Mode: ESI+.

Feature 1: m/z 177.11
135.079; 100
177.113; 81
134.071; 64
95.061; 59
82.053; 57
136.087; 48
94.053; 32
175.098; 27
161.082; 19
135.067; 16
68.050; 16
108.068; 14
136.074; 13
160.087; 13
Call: Low-mass fragments fit 95.061 C5H7N2+, 68.050 C4H6N+. Retention 568 s.

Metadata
Source: Euphorbiaceae
Instrument: Q-Exactive Plus
Preparation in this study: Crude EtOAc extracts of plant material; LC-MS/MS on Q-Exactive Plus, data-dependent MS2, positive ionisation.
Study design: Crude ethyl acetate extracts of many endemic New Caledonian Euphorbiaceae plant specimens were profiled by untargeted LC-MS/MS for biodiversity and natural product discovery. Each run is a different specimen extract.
Setting: New Caledonia
Method: Q-Exactive Plus, ddMS2, positive mode
Material: plant crude extract
Extract: ethyl acetate
Data set: New Caledonian Euphorbiaceae part2
Accession: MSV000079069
